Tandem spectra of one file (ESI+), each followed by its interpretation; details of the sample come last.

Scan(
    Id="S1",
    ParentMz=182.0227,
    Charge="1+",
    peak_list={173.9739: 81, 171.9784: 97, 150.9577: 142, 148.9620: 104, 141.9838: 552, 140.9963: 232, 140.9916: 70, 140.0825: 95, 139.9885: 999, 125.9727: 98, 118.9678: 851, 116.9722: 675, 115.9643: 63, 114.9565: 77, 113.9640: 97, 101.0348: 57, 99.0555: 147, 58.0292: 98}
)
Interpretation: Likely inorganic or metal-containing ion. Confidence 0.80. Eluted at 410 s.

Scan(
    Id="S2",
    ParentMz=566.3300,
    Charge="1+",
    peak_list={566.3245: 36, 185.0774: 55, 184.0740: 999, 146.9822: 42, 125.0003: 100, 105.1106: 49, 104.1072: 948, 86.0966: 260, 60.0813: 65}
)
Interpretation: A weak lead: LPC 22:7, C30H48NO7P, [M+H]+. Confidence 0.76. Eluted at 296 s.
Peak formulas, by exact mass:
- m/z 60.0813 C3H10N+
- m/z 86.0966 C5H12N+
- m/z 104.1072 C5H14NO+
- m/z 125.0003 C2H6O4P+
- m/z 184.0740 C5H15NO4P+
- m/z 566.3245 C30H49NO7P+ (precursor)

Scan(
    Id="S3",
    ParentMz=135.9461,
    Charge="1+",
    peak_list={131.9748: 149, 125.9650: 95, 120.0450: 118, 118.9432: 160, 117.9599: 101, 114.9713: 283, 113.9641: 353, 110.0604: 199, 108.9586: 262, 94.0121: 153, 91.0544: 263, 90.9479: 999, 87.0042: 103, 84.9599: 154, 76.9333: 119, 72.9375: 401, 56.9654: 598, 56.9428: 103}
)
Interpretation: Likely inorganic or metal-containing ion. Confidence 0.80. Eluted at 507 s.

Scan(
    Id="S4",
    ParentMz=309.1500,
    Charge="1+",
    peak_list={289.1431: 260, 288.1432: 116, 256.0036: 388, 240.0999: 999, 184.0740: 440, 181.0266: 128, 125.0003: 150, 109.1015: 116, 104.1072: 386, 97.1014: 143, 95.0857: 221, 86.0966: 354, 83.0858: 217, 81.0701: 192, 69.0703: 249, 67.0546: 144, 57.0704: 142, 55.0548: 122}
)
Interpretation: Mass differences fit HF to 289.1431. By mass alone: 109.1015 C8H13+, 104.1072 C5H14NO+, 97.1014 C7H13+, 95.0857 C7H11+, 86.0966 C5H12N+, 83.0858 C6H11+, 81.0701 C6H9+, 69.0703 C5H9+, 67.0546 C5H7+, 57.0704 C4H9+, 55.0548 C4H7+. Commonly read as 104.1072 (choline), though other structures fit. No confident formula. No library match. Eluted at 313 s.

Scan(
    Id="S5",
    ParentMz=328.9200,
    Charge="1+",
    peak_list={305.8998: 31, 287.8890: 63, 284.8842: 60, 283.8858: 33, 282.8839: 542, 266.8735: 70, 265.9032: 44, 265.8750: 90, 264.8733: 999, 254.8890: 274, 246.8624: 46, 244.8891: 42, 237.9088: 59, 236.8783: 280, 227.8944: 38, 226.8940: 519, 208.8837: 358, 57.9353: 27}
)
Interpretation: Likely inorganic or metal-containing ion. Confidence 0.80. Eluted at 510 s.

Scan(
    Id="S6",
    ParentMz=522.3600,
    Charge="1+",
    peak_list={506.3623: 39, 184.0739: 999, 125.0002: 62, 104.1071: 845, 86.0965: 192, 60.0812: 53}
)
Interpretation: Tentative composition C26H53NO7P+. Likely class: Glycerophospholipids. A better scan would help confirm this. Confidence 0.88. Eluted at 331 s.
Peak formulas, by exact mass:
- m/z 60.0812 C3H10N+
- m/z 86.0965 C5H12N+
- m/z 104.1071 C5H14NO+
- m/z 125.0002 C2H6O4P+
- m/z 184.0739 C5H15NO4P+

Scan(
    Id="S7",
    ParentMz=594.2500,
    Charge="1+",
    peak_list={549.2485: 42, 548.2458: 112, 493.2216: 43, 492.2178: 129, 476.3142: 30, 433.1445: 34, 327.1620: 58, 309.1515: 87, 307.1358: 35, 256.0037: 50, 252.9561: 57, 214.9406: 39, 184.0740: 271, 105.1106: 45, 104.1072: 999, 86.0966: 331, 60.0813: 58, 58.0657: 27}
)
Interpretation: Mass differences fit CH2O2 to 548.2458. By mass alone: 104.1072 C5H14NO+, 86.0966 C5H12N+, 60.0813 C3H10N+. Commonly read as 104.1072 (choline), though other structures fit. Ranked ion formulas (unconfirmed): C31H42ClKN3O4+ (score 0.40, explains 93%). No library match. Eluted at 296 s.

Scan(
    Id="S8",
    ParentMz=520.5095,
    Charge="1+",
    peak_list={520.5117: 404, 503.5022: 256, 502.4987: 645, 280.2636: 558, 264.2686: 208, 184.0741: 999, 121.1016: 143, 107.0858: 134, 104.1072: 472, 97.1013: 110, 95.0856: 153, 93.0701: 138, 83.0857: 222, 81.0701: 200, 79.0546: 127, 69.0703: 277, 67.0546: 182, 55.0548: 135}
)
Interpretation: Mass differences fit H2O to 502.4987. By mass alone: 121.1016 C9H13+, 107.0858 C8H11+, 104.1072 C5H14NO+, 97.1013 C7H13+, 95.0856 C7H11+, 93.0701 C7H9+, 83.0857 C6H11+, 81.0701 C6H9+, 79.0546 C6H7+, 69.0703 C5H9+, 67.0546 C5H7+, 55.0548 C4H7+. Commonly read as 104.1072 (choline), though other structures fit. No confident formula. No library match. Eluted at 386 s.

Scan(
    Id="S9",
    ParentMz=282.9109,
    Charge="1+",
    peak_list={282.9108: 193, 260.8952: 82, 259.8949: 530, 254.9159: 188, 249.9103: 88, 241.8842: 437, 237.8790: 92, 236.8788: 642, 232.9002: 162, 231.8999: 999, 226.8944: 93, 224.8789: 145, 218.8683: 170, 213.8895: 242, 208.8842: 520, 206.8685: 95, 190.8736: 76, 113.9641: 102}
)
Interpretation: Likely inorganic or metal-containing ion. Confidence 0.80. Eluted at 466 s.

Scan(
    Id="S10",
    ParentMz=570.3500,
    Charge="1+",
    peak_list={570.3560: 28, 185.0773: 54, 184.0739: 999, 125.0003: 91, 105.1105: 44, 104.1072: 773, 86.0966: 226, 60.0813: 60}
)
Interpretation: By mass alone: 104.1072 C5H14NO+, 86.0966 C5H12N+, 60.0813 C3H10N+. Commonly read as 104.1072 (choline), though other structures fit. No confident formula. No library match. Eluted at 307 s.

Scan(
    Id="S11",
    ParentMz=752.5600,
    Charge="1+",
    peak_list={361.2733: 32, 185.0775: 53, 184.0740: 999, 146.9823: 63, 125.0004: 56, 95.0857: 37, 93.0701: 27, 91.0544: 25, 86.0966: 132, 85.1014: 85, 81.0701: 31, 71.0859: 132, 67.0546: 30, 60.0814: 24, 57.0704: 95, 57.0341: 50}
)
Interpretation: C43H79NO7P+; most likely C43H78NO7P as [M+H]+. No structure assigned. Likely class: Glycerophospholipids. A better scan would help confirm this. Confidence 0.86. Eluted at 379 s.
Peak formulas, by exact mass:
- m/z 57.0341 C3H5O+
- m/z 57.0704 C4H9+
- m/z 71.0859 C5H11+
- m/z 85.1014 C6H13+
- m/z 86.0966 C5H12N+
- m/z 125.0004 C2H6O4P+
- m/z 184.0740 C5H15NO4P+

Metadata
Sample origin: Mus musculus
Acquired on: Q Exactive
Preparation in this study: Blood plasma untargeted LC-MS/MS on a Q Exactive.
Time: 10 weeks
Material: blood plasma
Title: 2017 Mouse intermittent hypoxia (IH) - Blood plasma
Tags: intermittent hypoxia, Blood plasma
